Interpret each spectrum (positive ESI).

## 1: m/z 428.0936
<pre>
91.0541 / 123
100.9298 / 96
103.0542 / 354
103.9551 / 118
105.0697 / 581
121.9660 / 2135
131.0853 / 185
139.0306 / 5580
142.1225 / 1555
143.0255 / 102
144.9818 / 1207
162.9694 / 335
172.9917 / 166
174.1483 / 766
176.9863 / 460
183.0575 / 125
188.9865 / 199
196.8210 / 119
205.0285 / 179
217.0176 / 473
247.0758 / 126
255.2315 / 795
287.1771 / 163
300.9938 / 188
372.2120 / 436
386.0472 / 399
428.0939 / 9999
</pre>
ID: Small ions: 142.1225 C8H16NO+, 105.0697 C8H9+, 103.0542 C8H7+. Observed at 427 s.

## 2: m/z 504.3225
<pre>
263.0461 / 1844 "C13H12O4P+"
319.1086 / 4277 "C17H20O4P+ (C12H27N lost)"
375.1713 / 9999 "C21H28O4P+ (C8H19N lost)"
431.2337 / 4724 "C25H36O4P+ (C4H11N lost)"
487.2961 / 3159 "C29H44O4P+ (NH3 lost)"
</pre>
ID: [M+NH4]+ of C29H43O4P; best candidate, uncertain: CC(C)(C)c1cc2c(c(C(C)(C)C)c1)OP(=O)(O)Oc1c(cc(C(C)(C)C)cc1C(C)(C)C)C2. Confidence 0.63. Observed at 429 s.
Structure candidates for C29H43O4P [M+NH4]+, most likely first: 0.63 CC(C)(C)c1cc2c(c(C(C)(C)C)c1)OP(=O)(O)Oc1c(cc(C(C)(C)C)cc1C(C)(C)C)C2; 0.37 other

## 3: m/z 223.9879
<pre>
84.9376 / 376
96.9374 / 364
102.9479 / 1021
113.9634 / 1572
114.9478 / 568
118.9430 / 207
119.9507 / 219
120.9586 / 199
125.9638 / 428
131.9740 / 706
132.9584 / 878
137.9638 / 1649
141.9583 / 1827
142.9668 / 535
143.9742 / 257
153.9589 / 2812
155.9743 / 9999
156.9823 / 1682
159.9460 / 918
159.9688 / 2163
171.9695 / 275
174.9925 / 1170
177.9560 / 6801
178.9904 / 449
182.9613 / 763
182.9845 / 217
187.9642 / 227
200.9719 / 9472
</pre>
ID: Likely inorganic or metal-containing ion. Confidence 0.80. Observed at 429 s.

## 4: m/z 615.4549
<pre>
80.0544 / 619
83.0856 / 326
85.1011 / 1360 "C6H13+"
87.0439 / 1640 "C4H7O2+"
89.0596 / 9999
97.1010 / 648 "C7H13+"
102.0674 / 689
107.0701 / 257
111.1167 / 312
117.0907 / 765 "C6H13O2+"
119.0854 / 994 "C9H11+"
120.0887 / 307
124.0803 / 392
131.0699 / 524 "C6H11O3+"
133.0856 / 5439
146.0938 / 134
155.0987 / 422
161.1175 / 125
175.0960 / 127
177.1118 / 2391
199.1255 / 655
221.1384 / 894
283.1752 / 375
317.2078 / 150
335.2189 / 400
337.2342 / 1315 "C18H34NaO4+"
447.3440 / 148
615.4571 / 5912 "precursor"
</pre>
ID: Tentative composition C36H64NaO6+. A better scan would help confirm this. Confidence 0.63. Observed at 429 s.

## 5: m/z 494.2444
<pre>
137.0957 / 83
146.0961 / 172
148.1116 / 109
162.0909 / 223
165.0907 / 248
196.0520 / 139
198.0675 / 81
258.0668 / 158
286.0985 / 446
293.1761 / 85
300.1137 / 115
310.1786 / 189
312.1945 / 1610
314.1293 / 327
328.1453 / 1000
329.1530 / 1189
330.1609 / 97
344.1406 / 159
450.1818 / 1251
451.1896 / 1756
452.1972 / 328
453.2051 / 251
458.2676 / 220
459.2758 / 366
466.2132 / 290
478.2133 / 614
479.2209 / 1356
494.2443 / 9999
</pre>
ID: Ranked ion formulas (unconfirmed): C30H37ClNO3+ (score 0.10, explains 100%). Neutral losses: C2H4 to 466.2132, HCl to 458.2676, C3H6 to 452.1972. Small ions: 148.1116 C10H14N+, 146.0961 C10H12N+. Observed at 430 s.

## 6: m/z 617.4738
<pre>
86.0018 / 50
264.1135 / 60
285.9968 / 56
335.2198 / 58
337.2338 / 1991 "C18H34NaO4+"
339.2505 / 1618 "C18H36NaO4+"
529.6049 / 57
546.6329 / 57
617.4745 / 9999 "precursor"
</pre>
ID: Tentative composition C36H66NaO6+. Confidence 0.68. Observed at 433 s.

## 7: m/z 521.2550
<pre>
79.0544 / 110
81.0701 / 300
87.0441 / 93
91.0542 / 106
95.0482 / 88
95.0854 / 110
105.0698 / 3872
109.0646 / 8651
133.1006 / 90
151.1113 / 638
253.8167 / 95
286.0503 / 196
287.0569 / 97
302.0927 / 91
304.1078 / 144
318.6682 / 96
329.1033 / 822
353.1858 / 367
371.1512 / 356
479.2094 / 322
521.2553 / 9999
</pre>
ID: Small ions: 151.1113 C10H15O+, 109.0646 C7H9O+, 105.0698 C8H9+. Observed at 434 s.

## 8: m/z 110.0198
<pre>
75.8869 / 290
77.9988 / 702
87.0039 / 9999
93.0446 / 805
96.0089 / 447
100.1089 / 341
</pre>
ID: Reads as magnesium adduct ion (MgC2H4N3O+). A better scan would help confirm this. Confidence 0.90. Observed at 435 s.

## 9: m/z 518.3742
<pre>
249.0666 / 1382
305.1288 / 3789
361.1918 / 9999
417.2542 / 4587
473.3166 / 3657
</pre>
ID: Ranked ion formulas (unconfirmed): C31H53NO3P+ (score 0.22, explains 100%). Neutral losses: C2H7N to 473.3166. Observed at 440 s.

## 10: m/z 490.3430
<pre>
249.0669 / 1136 "C13H14O3P+"
305.1290 / 3510 "C17H22O3P+ (C12H27N lost)"
361.1921 / 9999 "C21H30O3P+ (C8H19N lost)"
417.2545 / 5815 "C25H38O3P+ (C4H11N lost)"
473.3169 / 4248 "C29H46O3P+ (NH3 lost)"
</pre>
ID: Tentative composition C29H49NO3P+. Confidence 0.78. Observed at 440 s.
Structure candidates for C29H45O3P [M+NH4]+, most likely first: 0.30 bis(2,4-ditert-butylphenyl) methyl phosphite, COP(Oc1ccc(C(C)(C)C)cc1C(C)(C)C)Oc1ccc(C(C)(C)C)cc1C(C)(C)C; 0.11 CC(C)(C)c1ccc(OP(C)(=O)Oc2ccc(C(C)(C)C)cc2C(C)(C)C)c(C(C)(C)C)c1; 0.59 other

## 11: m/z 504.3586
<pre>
249.0669 / 1141 "C13H14O3P+"
305.1290 / 3488 "C17H22O3P+ (C13H29N lost)"
319.1096 / 120
361.1921 / 9999 "C21H30O3P+ (C9H21N lost)"
375.1708 / 242
417.2544 / 5307 "C25H38O3P+ (C5H13N lost)"
431.2336 / 109
473.3169 / 4936 "C29H46O3P+ (CH5N lost)"
</pre>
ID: Tentative composition C30H51NO3P+. This ion alone may not settle the call. Confidence 0.66. Observed at 440 s.

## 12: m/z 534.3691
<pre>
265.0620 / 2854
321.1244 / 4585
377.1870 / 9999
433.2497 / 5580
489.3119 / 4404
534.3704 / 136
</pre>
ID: Ranked ion formulas (unconfirmed): C31H53NO4P+ (score 0.38, explains 100%). Neutral losses: C2H7N to 489.3119. Observed at 444 s.

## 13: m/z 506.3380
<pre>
100.0041 / 199
142.1153 / 195
156.0655 / 461
265.0617 / 2524 "C13H14O4P+"
278.1741 / 2229
321.1241 / 5029 "C17H22O4P+ (C12H27N lost)"
377.1874 / 9999 "C21H30O4P+ (C8H19N lost)"
433.2500 / 6244 "C25H38O4P+ (C4H11N lost)"
489.3116 / 3195 "C29H46O4P+ (NH3 lost)"
</pre>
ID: [M+NH4]+ of C29H45O4P; best candidate, uncertain: bis(2,4-ditert-butylphenyl) methyl phosphate, COP(=O)(Oc1ccc(C(C)(C)C)cc1C(C)(C)C)Oc1ccc(C(C)(C)C)cc1C(C)(C)C. Confidence 0.64. Observed at 444 s.
Structure candidates for C29H45O4P [M+NH4]+, most likely first: 0.64 bis(2,4-ditert-butylphenyl) methyl phosphate, COP(=O)(Oc1ccc(C(C)(C)C)cc1C(C)(C)C)Oc1ccc(C(C)(C)C)cc1C(C)(C)C; 0.36 other

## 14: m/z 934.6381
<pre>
83.0493 / 2407 "C5H7O+"
107.0491 / 2768 "C7H7O+ hydroxybenzyl"
117.8786 / 392
149.0598 / 1422 "C9H9O2+"
159.0804 / 368
163.1115 / 4682 "C11H15O+"
202.1266 / 297
219.1744 / 4585 "C15H23O+"
259.1689 / 2346 "C17H23O2+"
260.1720 / 1567
272.7245 / 305
301.7027 / 376
322.8303 / 341
350.7649 / 399
415.1740 / 9999 "C23H27O7+"
471.2371 / 7094 "C27H35O7+"
527.2988 / 7568 "C31H43O7+"
563.2231 / 2888
581.2351 / 2429 "C32H37O10+"
581.8090 / 351
583.3642 / 620
619.2886 / 1511
637.2974 / 1442 "C36H45O10+"
675.3511 / 726
693.3653 / 482
731.4164 / 1897
</pre>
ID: Likely CC(C)(C)c1cc(CCC(=O)OCC(CO)(COC(=O)CCc2cc(C(C)(C)C)c(O)c(C(C)(C)C)c2)COC(=O)CCc2cc(C(C)(C)C)c(O)c(C(C)(C)C)c2)cc(C(C)(C)C)c1O (C56H84O10, [M+NH4]+). Confidence 0.73. Observed at 451 s.
Structure candidates for C56H84O10 [M+NH4]+, most likely first: 0.73 CC(C)(C)c1cc(CCC(=O)OCC(CO)(COC(=O)CCc2cc(C(C)(C)C)c(O)c(C(C)(C)C)c2)COC(=O)CCc2cc(C(C)(C)C)c(O)c(C(C)(C)C)c2)cc(C(C)(C)C)c1O; 0.27 other

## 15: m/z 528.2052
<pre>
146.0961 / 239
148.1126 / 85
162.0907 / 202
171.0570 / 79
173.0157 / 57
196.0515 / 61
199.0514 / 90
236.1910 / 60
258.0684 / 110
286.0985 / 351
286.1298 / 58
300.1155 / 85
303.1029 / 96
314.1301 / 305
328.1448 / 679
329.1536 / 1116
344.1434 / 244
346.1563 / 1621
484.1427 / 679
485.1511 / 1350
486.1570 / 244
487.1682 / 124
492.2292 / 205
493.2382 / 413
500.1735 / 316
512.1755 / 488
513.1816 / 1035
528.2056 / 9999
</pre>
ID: Neutral losses: C2H4 to 500.1735, HCl to 492.2292. Small ions: 146.0961 C10H12N+. Observed at 454 s.

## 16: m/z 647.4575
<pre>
91.0540 / 159 "C7H7+"
105.0697 / 66 "C8H9+"
133.1009 / 115 "C10H13+"
147.1166 / 1644 "C11H15+"
161.1321 / 157 "C12H17+"
189.1634 / 245 "C14H21+"
235.0515 / 855 "C12H12O3P+"
291.1136 / 1365 "C16H20O3P+"
329.1659 / 155
347.1766 / 1202 "C20H28O3P+"
367.1451 / 84 "C22H24O3P+"
385.2285 / 342
403.2388 / 132 "C24H36O3P+"
423.2072 / 82 "C26H32O3P+"
441.2910 / 1286
591.3953 / 360 "C38H56O3P+ (C4H8 lost)"
647.4579 / 9999 "precursor"
</pre>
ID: [M+H]+ of C42H63O3P; best candidate, uncertain: Irgafos 168, CC(C)(C)c1ccc(OP(Oc2ccc(C(C)(C)C)cc2C(C)(C)C)Oc2ccc(C(C)(C)C)cc2C(C)(C)C)c(C(C)(C)C)c1. Confidence 0.62. Observed at 458 s.
Structure candidates for C42H63O3P [M+H]+, most likely first: 0.62 Irgafos 168, CC(C)(C)c1ccc(OP(Oc2ccc(C(C)(C)C)cc2C(C)(C)C)Oc2ccc(C(C)(C)C)cc2C(C)(C)C)c(C(C)(C)C)c1; 0.04 tris(3,5-ditert-butylphenyl) phosphite, CC(C)(C)c1cc(OP(Oc2cc(C(C)(C)C)cc(C(C)(C)C)c2)Oc2cc(C(C)(C)C)cc(C(C)(C)C)c2)cc(C(C)(C)C)c1; 0.34 other

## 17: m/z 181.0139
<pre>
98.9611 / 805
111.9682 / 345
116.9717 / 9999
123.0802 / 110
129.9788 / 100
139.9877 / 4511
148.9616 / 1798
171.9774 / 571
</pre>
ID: Likely inorganic or metal-containing ion. Confidence 0.80. Observed at 460 s.

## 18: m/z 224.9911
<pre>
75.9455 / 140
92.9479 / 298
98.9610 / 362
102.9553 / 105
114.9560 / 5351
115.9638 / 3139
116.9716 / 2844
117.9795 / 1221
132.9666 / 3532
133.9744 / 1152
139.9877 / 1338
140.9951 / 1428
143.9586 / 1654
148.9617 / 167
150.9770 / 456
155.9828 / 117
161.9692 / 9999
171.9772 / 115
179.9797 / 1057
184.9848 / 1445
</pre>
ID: Likely inorganic or metal-containing ion. Confidence 0.80. Observed at 462 s.

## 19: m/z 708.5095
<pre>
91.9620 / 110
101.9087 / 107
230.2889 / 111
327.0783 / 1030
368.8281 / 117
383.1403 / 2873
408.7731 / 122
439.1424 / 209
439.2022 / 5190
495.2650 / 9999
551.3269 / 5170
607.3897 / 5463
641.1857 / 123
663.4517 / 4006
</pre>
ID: Ranked ion formulas (unconfirmed): C44H71NO4P+ (score 0.16, explains 86%). Neutral losses: C2H7N to 663.4517. Observed at 464 s.

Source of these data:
Species: Homo sapiens
Instrument: Q Exactive
Preparation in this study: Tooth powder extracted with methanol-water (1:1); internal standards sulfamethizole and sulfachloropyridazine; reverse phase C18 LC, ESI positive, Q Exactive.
Extract: methanol-water (1:1)
Material: tooth powder
Method: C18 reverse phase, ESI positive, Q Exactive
Clinical group: no disease reported
Dataset: phase2 1000 teeth
MassIVE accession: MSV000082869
